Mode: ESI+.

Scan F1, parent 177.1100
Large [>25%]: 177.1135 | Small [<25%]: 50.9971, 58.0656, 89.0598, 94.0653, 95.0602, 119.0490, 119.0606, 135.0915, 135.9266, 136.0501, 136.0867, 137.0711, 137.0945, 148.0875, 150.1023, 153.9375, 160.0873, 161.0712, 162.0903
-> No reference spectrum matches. No confident formula. Fragments with one fitting formula: 95.0602 C5H7N2+, 94.0653 C6H8N+, 58.0656 C3H8N+. tR 725 s.

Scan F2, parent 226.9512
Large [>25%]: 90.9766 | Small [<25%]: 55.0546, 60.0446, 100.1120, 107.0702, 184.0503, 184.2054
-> Reads as salt cluster ion (C3HO4F3Na3+). This scan alone may not settle the call. Confidence 0.95. tR 724 s.

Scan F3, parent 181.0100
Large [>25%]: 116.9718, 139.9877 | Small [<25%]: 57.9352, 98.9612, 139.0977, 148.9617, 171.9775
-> Reads as inorganic or metal-containing ion. Confidence 0.80. tR 773 s.

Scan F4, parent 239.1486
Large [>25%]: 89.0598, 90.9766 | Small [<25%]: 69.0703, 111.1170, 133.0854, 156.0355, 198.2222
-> [M+H]+ of C10H22O6; probably pentaethylene glycol, OCCOCCOCCOCCOCCO or a near isomer. Class: Organooxygen compounds. Confidence 0.81. tR 751 s.
Assigned peaks: 69.0703 C5H9+; 89.0598 C4H9O2+; 111.1170 C8H15+; 133.0854 C6H13O3+
Possible structures for C10H22O6 [M+H]+ (probability): 44% pentaethylene glycol, OCCOCCOCCOCCOCCO; 56% other

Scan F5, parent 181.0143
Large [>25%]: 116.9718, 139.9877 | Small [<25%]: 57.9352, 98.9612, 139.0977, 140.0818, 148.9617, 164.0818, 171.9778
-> Reads as inorganic or metal-containing ion. Confidence 0.80. tR 743 s.

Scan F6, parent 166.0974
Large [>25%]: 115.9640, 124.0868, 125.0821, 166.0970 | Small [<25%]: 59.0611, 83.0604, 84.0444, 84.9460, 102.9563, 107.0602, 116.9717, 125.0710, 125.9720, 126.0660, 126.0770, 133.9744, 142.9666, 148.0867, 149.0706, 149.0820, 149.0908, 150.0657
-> Likely formula C8H11N3O ([M+H]+, ion C8H12N3O+). This scan alone may not settle the call. Confidence 0.75. tR 733 s.
Assigned peaks: 83.0604 C4H7N2+ loss of C4H5NO; 84.0444 C4H6NO+ loss of C4H6N2; 107.0602 C6H7N2+ loss of C2H5NO; 124.0868 C6H10N3+ loss of C2H2O; 125.0710 C6H9N2O+ loss of C2H3N; 148.0867 C8H10N3+ loss of H2O; 149.0706 C8H9N2O+ loss of NH3; 166.0970 precursor

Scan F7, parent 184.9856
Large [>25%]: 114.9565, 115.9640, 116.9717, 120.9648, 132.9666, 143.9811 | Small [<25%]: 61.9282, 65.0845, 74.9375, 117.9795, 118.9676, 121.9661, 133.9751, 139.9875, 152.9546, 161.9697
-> Reads as inorganic or metal-containing ion. Confidence 0.80. tR 764 s.

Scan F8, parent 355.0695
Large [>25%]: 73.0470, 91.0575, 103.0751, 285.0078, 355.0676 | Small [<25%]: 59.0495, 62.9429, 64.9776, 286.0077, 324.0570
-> Reads as siloxane background ion. Confidence 0.95. tR 713 s.

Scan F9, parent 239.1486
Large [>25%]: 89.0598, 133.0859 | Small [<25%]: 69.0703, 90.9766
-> [M+H]+ of C10H22O6; best candidate, uncertain: pentaethylene glycol, OCCOCCOCCOCCOCCO. Confidence 0.59. tR 720 s.
Assigned peaks: 69.0703 C5H9+; 89.0598 C4H9O2+; 133.0859 C6H13O3+
Possible structures for C10H22O6 [M+H]+ (probability): 59% pentaethylene glycol, OCCOCCOCCOCCOCCO; 41% other

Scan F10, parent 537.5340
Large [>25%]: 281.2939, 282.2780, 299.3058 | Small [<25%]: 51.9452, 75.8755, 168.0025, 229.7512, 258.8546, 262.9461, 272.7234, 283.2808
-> Tentatively N-[2-(hexadecanoylamino)ethyl]hexadecanamide, CCCCCCCCCCCCCCCC(=O)NCCNC(=O)CCCCCCCCCCCCCCC or a related isomer (C34H68N2O2, [M+H]+). Class: Fatty Acyls. Confidence 0.50. tR 785 s.
Assigned peaks: 281.2939 C18H37N2+; 282.2780 C18H36NO+; 299.3058 C18H39N2O+
Possible structures for C34H68N2O2 [M+H]+ (probability): 42% N-[2-(hexadecanoylamino)ethyl]hexadecanamide, CCCCCCCCCCCCCCCC(=O)NCCNC(=O)CCCCCCCCCCCCCCC; 58% other

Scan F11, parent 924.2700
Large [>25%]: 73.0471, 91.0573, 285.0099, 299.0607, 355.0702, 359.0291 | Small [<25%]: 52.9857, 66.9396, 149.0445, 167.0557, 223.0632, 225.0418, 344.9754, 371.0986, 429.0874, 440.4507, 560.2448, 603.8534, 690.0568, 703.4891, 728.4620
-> Reads as siloxane background ion. Confidence 0.95. tR 752 s.

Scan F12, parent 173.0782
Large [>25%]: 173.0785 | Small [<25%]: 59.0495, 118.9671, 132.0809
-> Best ion formula, uncertain: C6H14NaO4+. tR 773 s.

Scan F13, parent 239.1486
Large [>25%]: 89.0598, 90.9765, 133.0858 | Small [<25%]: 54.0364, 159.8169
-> [M+H]+ of C10H22O6; best candidate, uncertain: pentaethylene glycol, OCCOCCOCCOCCOCCO. Confidence 0.69. tR 781 s.
Assigned peaks: 89.0598 C4H9O2+; 133.0858 C6H13O3+
Possible structures for C10H22O6 [M+H]+ (probability): 69% pentaethylene glycol, OCCOCCOCCOCCOCCO; 31% other

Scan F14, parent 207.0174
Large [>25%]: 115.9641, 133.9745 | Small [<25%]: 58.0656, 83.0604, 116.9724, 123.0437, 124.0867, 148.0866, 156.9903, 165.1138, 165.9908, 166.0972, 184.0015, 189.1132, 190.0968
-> Reads as inorganic or metal-containing ion. This scan alone may not settle the call. Confidence 0.78. tR 738 s.

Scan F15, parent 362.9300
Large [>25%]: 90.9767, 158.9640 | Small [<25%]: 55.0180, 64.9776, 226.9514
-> Reads as salt cluster ion (C2H9O10SNa6+). Confidence 0.97. tR 788 s.

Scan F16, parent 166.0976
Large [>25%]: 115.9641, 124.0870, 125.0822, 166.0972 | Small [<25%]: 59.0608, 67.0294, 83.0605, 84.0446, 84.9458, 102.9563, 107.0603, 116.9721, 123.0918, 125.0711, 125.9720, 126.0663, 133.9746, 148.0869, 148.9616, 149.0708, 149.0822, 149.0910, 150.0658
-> Likely formula C8H11N3O ([M+H]+, ion C8H12N3O+). This scan alone may not settle the call. Confidence 0.88. tR 764 s.
Assigned peaks: 83.0605 C4H7N2+ loss of C4H5NO; 107.0603 C6H7N2+ loss of C2H5NO; 124.0870 C6H10N3+ loss of C2H2O; 125.0711 C6H9N2O+ loss of C2H3N; 148.0869 C8H10N3+ loss of H2O; 149.0708 C8H9N2O+ loss of NH3; 166.0972 precursor

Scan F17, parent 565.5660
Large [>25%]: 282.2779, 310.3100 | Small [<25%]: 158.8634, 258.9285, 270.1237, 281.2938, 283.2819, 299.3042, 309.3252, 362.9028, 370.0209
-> Tentatively N-[2-(hexadecanoylamino)ethyl]octadecanamide, CCCCCCCCCCCCCCCCCC(=O)NCCNC(=O)CCCCCCCCCCCCCCC or a related isomer (C36H72N2O2, [M+H]+). Confidence 0.52. tR 721 s.
Assigned peaks: 281.2938 C18H37N2+; 282.2779 C18H36NO+; 299.3042 C18H39N2O+; 309.3252 C20H41N2+; 310.3100 C20H40NO+
Possible structures for C36H72N2O2 [M+H]+ (probability): 43% N-[2-(hexadecanoylamino)ethyl]octadecanamide, CCCCCCCCCCCCCCCCCC(=O)NCCNC(=O)CCCCCCCCCCCCCCC; 57% other

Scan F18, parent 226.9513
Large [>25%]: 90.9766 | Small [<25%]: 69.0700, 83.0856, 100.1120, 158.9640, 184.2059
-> Reads as salt cluster ion (C3HO4F3Na3+). Confidence 0.97. tR 754 s.

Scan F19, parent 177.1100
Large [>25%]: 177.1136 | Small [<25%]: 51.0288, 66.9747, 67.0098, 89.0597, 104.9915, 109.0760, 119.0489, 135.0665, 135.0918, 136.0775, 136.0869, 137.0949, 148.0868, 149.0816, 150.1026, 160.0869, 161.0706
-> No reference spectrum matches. No confident formula. Fragments with one fitting formula: 109.0760 C6H9N2+. tR 784 s.

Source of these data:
MS platform: Q Exactive
Sample metadata: run type: blank
Project: ABX 3D Mouse Plates 22-28
